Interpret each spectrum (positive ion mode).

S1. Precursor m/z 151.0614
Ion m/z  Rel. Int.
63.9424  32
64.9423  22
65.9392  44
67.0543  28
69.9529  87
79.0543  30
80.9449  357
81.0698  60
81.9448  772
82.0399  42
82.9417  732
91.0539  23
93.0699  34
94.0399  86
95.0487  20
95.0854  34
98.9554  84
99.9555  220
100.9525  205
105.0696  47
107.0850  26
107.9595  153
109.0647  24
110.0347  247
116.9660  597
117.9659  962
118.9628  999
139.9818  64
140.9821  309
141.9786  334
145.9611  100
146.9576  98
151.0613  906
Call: C6H7N4O+; most likely C6H6N4O as [M+H]+. No structure assigned. Much of the strong signal is not assigned to this ion.

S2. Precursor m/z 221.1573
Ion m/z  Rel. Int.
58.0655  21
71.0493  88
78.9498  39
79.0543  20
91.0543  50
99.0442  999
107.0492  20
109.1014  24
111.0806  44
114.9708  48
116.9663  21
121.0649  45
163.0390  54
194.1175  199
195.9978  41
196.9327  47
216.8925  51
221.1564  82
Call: Formula candidates: C11H25O2S+ (score 0.19, explains 52%).

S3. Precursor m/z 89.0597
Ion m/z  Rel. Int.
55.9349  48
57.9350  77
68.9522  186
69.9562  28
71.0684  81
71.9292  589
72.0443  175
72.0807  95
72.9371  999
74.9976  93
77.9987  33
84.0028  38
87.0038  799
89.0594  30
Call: Tentative composition C4H9O2+. The call may need more than this one scan. Much of the strong signal is not assigned to this ion.

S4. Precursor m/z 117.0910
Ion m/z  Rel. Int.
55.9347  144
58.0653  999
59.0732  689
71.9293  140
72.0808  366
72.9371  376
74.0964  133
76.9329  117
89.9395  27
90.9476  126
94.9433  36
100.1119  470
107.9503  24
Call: Small ions: 72.0808 C4H10N+, 58.0653 C3H8N+.

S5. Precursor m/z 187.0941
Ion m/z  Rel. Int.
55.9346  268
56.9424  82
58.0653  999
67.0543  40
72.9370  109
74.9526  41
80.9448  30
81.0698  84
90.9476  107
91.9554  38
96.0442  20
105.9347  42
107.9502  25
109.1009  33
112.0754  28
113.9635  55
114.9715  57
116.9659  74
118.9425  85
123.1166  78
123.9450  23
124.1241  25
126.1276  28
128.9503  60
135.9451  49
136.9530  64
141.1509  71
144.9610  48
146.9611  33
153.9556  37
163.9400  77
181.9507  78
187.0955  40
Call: Small ions: 58.0653 C3H8N+.

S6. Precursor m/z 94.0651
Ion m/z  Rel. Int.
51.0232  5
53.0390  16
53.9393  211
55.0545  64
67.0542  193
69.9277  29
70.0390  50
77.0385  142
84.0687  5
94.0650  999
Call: Ion formula C6H8N+; adduct and structure open.
Assigned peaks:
53.0390 = C4H5+ (loss of C2H3N)
55.0545 = C4H7+ (loss of C2HN)
67.0542 = C5H7+ (loss of HCN)
77.0385 = C6H5+ (loss of NH3)
94.0650 = C6H8N+ precursor

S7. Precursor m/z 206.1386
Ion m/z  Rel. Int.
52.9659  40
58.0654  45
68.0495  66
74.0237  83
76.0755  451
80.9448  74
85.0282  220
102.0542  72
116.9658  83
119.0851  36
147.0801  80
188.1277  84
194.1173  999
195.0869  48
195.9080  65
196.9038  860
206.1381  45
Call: Ion formula C9H20NO4+; adduct and structure open. Much of the strong signal is not assigned to this ion.

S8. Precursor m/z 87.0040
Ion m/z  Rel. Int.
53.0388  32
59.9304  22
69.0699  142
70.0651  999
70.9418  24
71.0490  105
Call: Unassigned.

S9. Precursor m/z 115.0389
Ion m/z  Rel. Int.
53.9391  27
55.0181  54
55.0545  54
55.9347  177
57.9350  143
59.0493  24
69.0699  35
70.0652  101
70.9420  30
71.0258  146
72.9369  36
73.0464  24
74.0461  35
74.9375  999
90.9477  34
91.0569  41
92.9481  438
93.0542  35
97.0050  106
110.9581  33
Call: Small ions: 55.0545 C4H7+, 55.0181 C3H3O+.

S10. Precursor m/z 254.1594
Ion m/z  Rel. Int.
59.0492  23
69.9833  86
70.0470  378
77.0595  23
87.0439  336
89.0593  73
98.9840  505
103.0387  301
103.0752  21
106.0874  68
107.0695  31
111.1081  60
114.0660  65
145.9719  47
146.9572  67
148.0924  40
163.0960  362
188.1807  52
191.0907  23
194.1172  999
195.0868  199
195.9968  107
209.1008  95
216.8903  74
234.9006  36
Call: Tentative composition C10H24NO6+. The call may need more than this one scan. Much of the strong signal is not assigned to this ion.

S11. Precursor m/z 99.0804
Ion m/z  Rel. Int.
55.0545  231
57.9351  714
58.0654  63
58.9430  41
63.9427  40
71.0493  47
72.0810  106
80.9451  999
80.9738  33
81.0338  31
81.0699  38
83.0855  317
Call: C6H11O+; most likely C6H10O as [M+H]+. No structure assigned.

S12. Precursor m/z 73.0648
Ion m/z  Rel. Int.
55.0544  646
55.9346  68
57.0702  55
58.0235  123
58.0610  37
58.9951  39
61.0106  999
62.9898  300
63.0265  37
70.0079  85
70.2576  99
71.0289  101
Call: C4H9O+; most likely C4H8O as [M+H]+. No structure assigned.

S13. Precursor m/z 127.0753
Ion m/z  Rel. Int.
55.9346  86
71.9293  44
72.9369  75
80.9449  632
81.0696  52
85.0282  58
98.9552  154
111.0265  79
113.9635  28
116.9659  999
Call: C7H11O2+; most likely C7H10O2 as [M+H]+. No structure assigned. Much of the strong signal is not assigned to this ion.

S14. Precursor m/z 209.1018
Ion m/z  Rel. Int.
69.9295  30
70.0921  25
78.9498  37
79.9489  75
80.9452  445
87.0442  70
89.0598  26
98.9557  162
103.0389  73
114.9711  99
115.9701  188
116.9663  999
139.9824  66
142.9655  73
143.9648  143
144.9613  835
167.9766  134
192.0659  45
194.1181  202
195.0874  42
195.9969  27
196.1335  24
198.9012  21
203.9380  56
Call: Tentative composition C8H17O6+. The call may need more than this one scan. Much of the strong signal is not assigned to this ion.

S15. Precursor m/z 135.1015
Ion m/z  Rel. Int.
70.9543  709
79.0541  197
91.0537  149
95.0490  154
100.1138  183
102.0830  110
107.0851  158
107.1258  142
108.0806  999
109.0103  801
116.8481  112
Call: C6H15O3+; most likely C6H14O3 as [M+H]+. No structure assigned. Much of the strong signal is not assigned to this ion.

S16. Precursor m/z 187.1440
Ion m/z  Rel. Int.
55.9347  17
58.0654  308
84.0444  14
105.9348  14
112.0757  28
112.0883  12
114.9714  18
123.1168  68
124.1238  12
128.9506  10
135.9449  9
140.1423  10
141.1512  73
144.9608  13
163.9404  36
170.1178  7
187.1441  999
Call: Tentatively 2,2,6,6-tetramethyl-4-nitropiperidine, CC1(C)CC([N+](=O)[O-])CC(C)(C)N1 (C9H18N2O2, [M+H]+).
Possible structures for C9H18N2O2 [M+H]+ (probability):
2,2,6,6-tetramethyl-4-nitropiperidine, CC1(C)CC([N+](=O)[O-])CC(C)(C)N1: 61%
something else: 39%
Assigned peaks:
58.0654 = C3H8N+ (loss of C6H11NO2)
84.0444 = C4H6NO+ (loss of C5H13NO)
112.0757 = C6H10NO+ (loss of C3H9NO)
187.1441 = C9H19N2O2+ precursor
